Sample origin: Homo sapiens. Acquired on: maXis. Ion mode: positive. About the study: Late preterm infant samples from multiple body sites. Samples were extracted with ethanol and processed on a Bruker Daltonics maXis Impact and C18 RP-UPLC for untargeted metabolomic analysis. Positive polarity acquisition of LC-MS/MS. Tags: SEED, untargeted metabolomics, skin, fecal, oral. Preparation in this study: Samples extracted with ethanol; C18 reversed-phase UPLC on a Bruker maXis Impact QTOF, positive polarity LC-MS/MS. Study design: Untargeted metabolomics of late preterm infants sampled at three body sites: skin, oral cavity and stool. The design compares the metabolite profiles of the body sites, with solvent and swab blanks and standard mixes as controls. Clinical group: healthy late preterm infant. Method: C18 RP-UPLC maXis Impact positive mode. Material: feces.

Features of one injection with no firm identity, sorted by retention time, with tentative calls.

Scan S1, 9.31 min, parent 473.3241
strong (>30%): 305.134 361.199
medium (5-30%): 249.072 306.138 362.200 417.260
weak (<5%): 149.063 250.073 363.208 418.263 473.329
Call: Composition C29H46O3P+; not identified further. This scan alone may not settle the call. Much of the strong signal is not assigned to this ion.

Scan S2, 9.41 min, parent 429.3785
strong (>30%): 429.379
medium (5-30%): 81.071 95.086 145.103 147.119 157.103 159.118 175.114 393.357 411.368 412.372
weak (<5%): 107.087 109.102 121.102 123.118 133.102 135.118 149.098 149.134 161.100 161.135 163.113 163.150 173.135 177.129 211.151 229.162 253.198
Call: Composition C29H49O2+; not identified further. Likely class: Steroids and steroid derivatives.
Peak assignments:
  81.071: C6H9+
  95.086: C7H11+
  107.087: C8H11+
  109.102: C8H13+
  121.102: C9H13+
  123.118: C9H15+
  133.102: C10H13+
  135.118: C10H15+
  145.103: C11H13+
  147.119: C11H15+
  149.098: C10H13O+
  149.134: C11H17+
  159.118: C12H15+
  161.135: C12H17+
  163.113: C11H15O+
  163.150: C12H19+
  173.135: C13H17+
  175.114: C12H15O+
  177.129: C12H17O+
  211.151: C16H19+
  393.357: C29H45+ (2 H2O lost)
  429.379: precursor

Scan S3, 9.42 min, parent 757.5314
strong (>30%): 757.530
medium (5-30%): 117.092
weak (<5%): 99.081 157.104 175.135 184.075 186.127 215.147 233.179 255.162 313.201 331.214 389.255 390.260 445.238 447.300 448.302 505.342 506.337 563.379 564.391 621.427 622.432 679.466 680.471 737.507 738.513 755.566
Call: Ion formula probably C42H75N2NaO6P+. Another ion of the same compound would help confirm this.
Peak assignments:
  99.081: C6H11O+
  117.092: C6H13O2+
  757.530: precursor

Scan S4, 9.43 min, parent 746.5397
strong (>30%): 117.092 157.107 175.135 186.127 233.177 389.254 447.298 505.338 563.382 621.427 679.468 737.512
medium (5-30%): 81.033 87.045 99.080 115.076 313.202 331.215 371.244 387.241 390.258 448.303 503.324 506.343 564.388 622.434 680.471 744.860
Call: By mass alone: 87.045 C4H7O2+. Formula candidates: C40H76NO11+ 0.15. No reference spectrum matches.

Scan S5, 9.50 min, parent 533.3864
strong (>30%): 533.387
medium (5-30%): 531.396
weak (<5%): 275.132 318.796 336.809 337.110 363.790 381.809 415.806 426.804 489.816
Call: Ion formula probably C30H54NaO6+. Another ion of the same compound would help confirm this.

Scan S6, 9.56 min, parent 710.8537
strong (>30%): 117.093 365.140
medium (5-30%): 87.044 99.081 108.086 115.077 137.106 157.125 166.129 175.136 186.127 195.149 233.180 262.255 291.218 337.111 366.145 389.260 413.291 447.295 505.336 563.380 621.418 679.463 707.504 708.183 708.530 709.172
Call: By mass alone: 117.093 C6H13O2+, 87.044 C4H7O2+. No confident formula. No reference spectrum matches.

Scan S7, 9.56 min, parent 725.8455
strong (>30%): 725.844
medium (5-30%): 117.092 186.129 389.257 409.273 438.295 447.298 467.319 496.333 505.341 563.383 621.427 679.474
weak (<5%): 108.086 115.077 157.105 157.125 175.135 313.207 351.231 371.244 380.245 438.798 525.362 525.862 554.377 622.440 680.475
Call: By mass alone: 115.077 C6H11O2+. No confident formula. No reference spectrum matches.

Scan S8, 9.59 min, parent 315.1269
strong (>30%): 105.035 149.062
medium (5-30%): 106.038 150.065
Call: [M+H]+ of C18H18O5; probably Diethylene glycol dibenzoate, O=C(OCCOCCOC(=O)c1ccccc1)c1ccccc1 or a near isomer.
Peak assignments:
  105.035: C7H5O+
  149.062: C9H9O2+
Ranked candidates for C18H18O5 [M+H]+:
  Diethylene glycol dibenzoate, O=C(OCCOCCOC(=O)c1ccccc1)c1ccccc1: 45%
  not listed: 55%

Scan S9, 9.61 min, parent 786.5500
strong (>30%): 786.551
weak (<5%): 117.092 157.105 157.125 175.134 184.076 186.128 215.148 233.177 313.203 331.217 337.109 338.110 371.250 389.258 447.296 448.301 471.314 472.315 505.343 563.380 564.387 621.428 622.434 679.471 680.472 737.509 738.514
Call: A weak lead: PC O-36:6, C44H78NO7P, [M+Na]+. Another ion of the same compound would help confirm this.
Peak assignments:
  117.092: C6H13O2+
  175.134: C9H19O3+
  233.177: C12H25O4+
  622.434: C37H62NNaO3P+
  738.514: C43H74NNaO5P+ (CH4O2 lost)
  786.551: precursor

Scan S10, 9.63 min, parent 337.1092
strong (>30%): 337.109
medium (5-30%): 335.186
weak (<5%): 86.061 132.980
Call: Ion formula probably C18H18NaO5+. This scan alone may not settle the call.

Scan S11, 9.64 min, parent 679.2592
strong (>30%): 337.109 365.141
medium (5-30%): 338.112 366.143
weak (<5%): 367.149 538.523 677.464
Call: Formula candidates: C33H43O15+ 0.31. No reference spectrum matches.

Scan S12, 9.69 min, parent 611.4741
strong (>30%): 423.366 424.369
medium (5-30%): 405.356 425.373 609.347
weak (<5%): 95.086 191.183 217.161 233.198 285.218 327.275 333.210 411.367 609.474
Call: Ion C39H63O5+, likely [M+H]+ of C39H62O5; structure open.
Peak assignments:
  423.366: C30H47O+

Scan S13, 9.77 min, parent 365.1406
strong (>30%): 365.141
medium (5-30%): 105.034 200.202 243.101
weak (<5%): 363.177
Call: Ion formula probably C20H22NaO5+. This scan alone may not settle the call.
Peak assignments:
  105.034: C7H5O+
  365.141: precursor

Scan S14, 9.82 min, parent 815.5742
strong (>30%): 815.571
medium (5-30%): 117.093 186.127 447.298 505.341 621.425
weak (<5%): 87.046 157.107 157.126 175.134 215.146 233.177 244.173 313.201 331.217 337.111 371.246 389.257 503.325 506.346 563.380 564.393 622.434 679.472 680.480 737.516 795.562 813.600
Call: Precursor loses HF to 795.562. By mass alone: 87.046 C4H7O2+. No confident formula. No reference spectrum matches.

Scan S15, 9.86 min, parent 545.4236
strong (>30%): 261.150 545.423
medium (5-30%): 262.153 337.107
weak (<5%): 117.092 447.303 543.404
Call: Ion C32H58NaO5+, likely [M+Na]+ of C32H58O5; structure open.
Ranked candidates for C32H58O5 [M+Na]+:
  CCCCCCCCCCCCCCCCCC(=O)OC1CCC(C)C23OC(C)C(CC(O)C12C)C3O (in silico): 4%
  CCCCCCCCCCCCCCCCCC(=O)OC1CCC(O)C2CC(=O)OC(C)CCCCC12 (in silico): 3%
  CCCCCCCCCCCCCCCCCOC1OC2OC3(C)CCC4C(C)CCC(C1C)C24OO3 (in silico): 3%
  not listed: 90%

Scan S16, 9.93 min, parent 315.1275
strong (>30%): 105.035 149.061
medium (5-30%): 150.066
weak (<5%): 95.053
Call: [M+H]+ of C18H18O5; probably Diethylene glycol dibenzoate, O=C(OCCOCCOC(=O)c1ccccc1)c1ccccc1 or a near isomer.
Peak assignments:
  105.035: C7H5O+
  149.061: C9H9O2+
Ranked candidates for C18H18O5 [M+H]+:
  Diethylene glycol dibenzoate, O=C(OCCOCCOC(=O)c1ccccc1)c1ccccc1: 45%
  not listed: 55%

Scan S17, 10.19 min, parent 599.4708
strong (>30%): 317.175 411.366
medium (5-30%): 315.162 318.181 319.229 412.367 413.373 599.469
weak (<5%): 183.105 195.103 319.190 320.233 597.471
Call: Ion C38H63O5+, likely [M+H]+ of C38H62O5; structure open.
Peak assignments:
  195.103: C11H15O3+
  315.162: C19H23O4+
  317.175: C19H25O4+
  319.190: C19H27O4+
  319.229: C20H31O3+
  411.366: C29H47O+
  599.469: precursor
Ranked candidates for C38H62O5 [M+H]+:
  CCC(CCC(C)C1CCC2C3C(=O)C=C4CC(OC(=O)CCCCCCCC(=O)O)CCC4(C)C3CCC12C)C(C)C (in silico): 15%
  not listed: 85%

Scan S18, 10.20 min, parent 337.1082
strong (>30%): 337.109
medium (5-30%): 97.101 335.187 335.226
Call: Ion formula probably C18H18NaO5+. This scan alone may not settle the call.

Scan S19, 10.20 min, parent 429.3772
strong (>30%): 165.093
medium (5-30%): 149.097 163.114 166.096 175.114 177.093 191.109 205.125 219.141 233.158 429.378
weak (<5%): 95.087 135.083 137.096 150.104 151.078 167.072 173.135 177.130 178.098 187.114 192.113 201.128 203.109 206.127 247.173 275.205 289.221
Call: Composition C29H49O2+; not identified further. This scan alone may not settle the call.
Peak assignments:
  149.097: C10H13O+
  163.114: C11H15O+
  165.093: C10H13O2+
  175.114: C12H15O+
  177.093: C11H13O2+
  191.109: C12H15O2+
  205.125: C13H17O2+
  219.141: C14H19O2+
  429.378: precursor
Ranked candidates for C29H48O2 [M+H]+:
  C=C(C)CCCC(C)CCCC(C)CCCC1(C)CCc2c(C)c(O)c(C)c(C)c2O1: 30%
  C=C(C)C(CCC(C)CCCC(C)C)CCC1(C)CCc2c(C)c(O)c(C)c(C)c2O1: 3%
  not listed: 67%
